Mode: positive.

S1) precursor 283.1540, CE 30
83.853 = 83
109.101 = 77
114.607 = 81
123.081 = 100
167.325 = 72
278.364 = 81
Tentative composition C15H23O5+. This scan alone may not settle the call. Much of the strong signal is not assigned to this ion. The spectrum may be mixed. Eluted at 3.4 min.

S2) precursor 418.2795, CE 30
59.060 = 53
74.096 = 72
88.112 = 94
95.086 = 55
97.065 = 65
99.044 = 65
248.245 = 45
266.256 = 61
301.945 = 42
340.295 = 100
Tentative composition C21H40NO7+. The call may need more than this one scan. The spectrum may be mixed. Eluted at 3.4 min.
Peak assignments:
- 99.044 C5H7O2+
- 97.065 C6H9O+
- 95.086 C7H11+

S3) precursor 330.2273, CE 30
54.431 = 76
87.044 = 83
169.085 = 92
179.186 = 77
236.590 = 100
The ion is C17H32NO5+. Much of the strong signal is not assigned to this ion. The spectrum may be mixed. Eluted at 3.4 min.

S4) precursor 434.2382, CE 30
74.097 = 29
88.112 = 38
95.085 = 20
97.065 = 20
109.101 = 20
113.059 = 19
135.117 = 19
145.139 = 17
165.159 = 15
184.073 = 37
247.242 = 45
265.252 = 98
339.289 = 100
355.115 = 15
Small ions: 135.117 C10H15+, 109.101 C8H13+, 95.085 C7H11+, 88.112 C5H14N+. No formula scored well. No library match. The spectrum may be mixed. Eluted at 3.5 min.

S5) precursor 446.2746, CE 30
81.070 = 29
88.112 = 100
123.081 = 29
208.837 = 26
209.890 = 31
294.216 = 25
Small ions: 88.112 C5H14N+, 81.070 C6H9+. No formula scored well. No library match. The spectrum may be mixed. Eluted at 3.4 min.

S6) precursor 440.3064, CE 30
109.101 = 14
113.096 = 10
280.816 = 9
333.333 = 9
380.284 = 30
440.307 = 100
The ion is C23H44NaO6+. The selected precursor is its M+1 isotope peak. The spectrum may be mixed. Eluted at 3.4 min.

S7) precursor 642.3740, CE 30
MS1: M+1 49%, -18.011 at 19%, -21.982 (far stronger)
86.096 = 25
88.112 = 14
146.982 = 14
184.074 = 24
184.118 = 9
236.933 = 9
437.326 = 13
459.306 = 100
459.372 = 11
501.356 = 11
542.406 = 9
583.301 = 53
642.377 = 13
Tentative composition C31H58NNaO9P+. Eluted at 3.4 min.
Peak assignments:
- 642.377 C31H58NNaO9P+ precursor
- 583.301 C28H49NaO9P+ (C3H9N lost)
- 437.326 C26H45O5+
- 146.982 C2H5NaO4P+
- 88.112 C5H14N+
- 86.096 C5H12N+

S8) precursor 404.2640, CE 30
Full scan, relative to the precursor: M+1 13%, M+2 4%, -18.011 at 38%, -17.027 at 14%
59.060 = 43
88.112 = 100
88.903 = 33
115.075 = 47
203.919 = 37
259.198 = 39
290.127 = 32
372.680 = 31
Tentative composition C20H38NO7+. This scan alone may not settle the call. Eluted at 3.4 min.

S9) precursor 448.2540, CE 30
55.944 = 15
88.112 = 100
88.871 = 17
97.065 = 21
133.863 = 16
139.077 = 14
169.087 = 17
Small ions: 97.065 C6H9O+, 88.112 C5H14N+. No formula scored well. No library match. The spectrum may be mixed. Eluted at 3.4 min.

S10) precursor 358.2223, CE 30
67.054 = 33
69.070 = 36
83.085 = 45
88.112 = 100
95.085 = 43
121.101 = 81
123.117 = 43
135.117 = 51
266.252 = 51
Tentative composition C18H32NO6+. This scan alone may not settle the call. The spectrum may be mixed. Eluted at 3.4 min.
Peak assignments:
- 135.117 C10H15+
- 123.117 C9H15+
- 121.101 C9H13+
- 95.085 C7H11+
- 88.112 C5H14N+
- 83.085 C6H11+
- 69.070 C5H9+
- 67.054 C5H7+

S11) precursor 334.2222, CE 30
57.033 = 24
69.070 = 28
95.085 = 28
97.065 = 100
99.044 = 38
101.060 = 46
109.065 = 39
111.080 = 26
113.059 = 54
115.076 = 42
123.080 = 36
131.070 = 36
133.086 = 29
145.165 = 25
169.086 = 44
C16H32NO6+; most likely C16H28O6 as [M+NH4]+. No structure assigned. The spectrum may be mixed. Eluted at 3.4 min.
Peak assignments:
- 169.086 C9H13O3+
- 133.086 C6H13O3+
- 131.070 C6H11O3+
- 123.080 C8H11O+
- 115.076 C6H11O2+
- 113.059 C6H9O2+
- 111.080 C7H11O+
- 109.065 C7H9O+
- 101.060 C5H9O2+
- 99.044 C5H7O2+
- 97.065 C6H9O+
- 95.085 C7H11+
- 69.070 C5H9+
- 57.033 C3H5O+

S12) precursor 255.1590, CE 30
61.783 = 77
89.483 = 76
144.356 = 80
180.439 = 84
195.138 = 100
The ion is C14H23O4+. This scan alone may not settle the call. Much of the strong signal is not assigned to this ion. The spectrum may be mixed. Eluted at 3.4 min.

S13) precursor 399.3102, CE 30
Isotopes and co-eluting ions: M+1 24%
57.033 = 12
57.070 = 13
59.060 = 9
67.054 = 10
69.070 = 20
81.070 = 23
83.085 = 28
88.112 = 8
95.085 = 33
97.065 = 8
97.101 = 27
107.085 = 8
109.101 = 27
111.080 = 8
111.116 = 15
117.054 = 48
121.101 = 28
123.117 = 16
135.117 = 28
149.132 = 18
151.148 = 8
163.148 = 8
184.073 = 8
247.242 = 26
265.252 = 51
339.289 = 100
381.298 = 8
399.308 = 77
Tentative composition C23H43O5+. Eluted at 3.4 min.
Peak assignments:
- 399.308 C23H43O5+ precursor
- 381.298 C23H41O4+ (H2O lost)
- 339.289 C21H39O3+ (C2H4O2 lost)
- 265.252 C18H33O+
- 247.242 C18H31+
- 163.148 C12H19+
- 151.148 C11H19+
- 149.132 C11H17+
- 135.117 C10H15+
- 123.117 C9H15+
- 121.101 C9H13+
- 117.054 C5H9O3+
- 111.116 C8H15+
- 111.080 C7H11O+
- 109.101 C8H13+
- 107.085 C8H11+
- 97.101 C7H13+
- 97.065 C6H9O+
- 95.085 C7H11+
- 83.085 C6H11+
- 81.070 C6H9+
- 69.070 C5H9+
- 67.054 C5H7+
- 57.070 C4H9+
- 57.033 C3H5O+

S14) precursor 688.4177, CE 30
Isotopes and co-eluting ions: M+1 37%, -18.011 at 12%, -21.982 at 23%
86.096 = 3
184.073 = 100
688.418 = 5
C35H63NO10P+; most likely C35H62NO10P as [M+H]+. No structure assigned. Eluted at 3.4 min.
Peak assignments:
- 688.418 C35H63NO10P+ precursor
- 184.073 C5H15NO4P+

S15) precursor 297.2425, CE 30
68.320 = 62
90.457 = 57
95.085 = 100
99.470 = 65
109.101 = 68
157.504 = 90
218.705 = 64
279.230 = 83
The ion is C18H33O3+. May be an in-source fragment. Much of the strong signal is not assigned to this ion. The spectrum may be mixed. Eluted at 3.4 min.

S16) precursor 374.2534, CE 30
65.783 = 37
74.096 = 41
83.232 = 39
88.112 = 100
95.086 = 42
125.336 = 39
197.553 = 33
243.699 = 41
Tentative composition C19H36NO6+. Much of the strong signal is not assigned to this ion. The spectrum may be mixed. Eluted at 3.5 min.

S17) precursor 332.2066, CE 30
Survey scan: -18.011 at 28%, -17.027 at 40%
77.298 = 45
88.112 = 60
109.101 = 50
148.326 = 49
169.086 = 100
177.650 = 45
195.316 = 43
Tentative composition C16H30NO6+. This scan alone may not settle the call. Eluted at 3.4 min.
Peak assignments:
- 169.086 C9H13O3+
- 109.101 C8H13+
- 88.112 C5H14N+

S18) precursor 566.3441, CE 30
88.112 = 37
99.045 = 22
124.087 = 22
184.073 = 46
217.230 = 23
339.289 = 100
Small ions: 124.087 C6H10N3+, 88.112 C5H14N+. No formula scored well. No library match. The spectrum may be mixed. Eluted at 3.5 min.

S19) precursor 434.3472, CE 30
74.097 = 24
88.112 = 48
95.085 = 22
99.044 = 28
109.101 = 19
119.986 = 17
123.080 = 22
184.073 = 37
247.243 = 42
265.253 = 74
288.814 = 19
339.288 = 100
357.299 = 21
Small ions: 123.080 C8H11O+, 109.101 C8H13+, 99.044 C5H7O2+, 95.085 C7H11+, 88.112 C5H14N+, 74.097 C4H12N+. No formula scored well. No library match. The spectrum may be mixed. Eluted at 3.4 min.

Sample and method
Organism or sample type: Caenorhabditis elegans
MS platform: Thermo Orbitrap ID-X Tribrid
Study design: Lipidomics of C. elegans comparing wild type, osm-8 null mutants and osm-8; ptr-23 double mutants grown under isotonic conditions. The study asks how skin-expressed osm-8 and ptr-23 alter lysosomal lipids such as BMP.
Sample: material: whole worms (day 1 adults); genotype: osm-8(dr170) mutant; medium: NGM plates with OP50, 51 mM NaCl; time: day 1 adult; method: positive mode lipidomics, C18
Project: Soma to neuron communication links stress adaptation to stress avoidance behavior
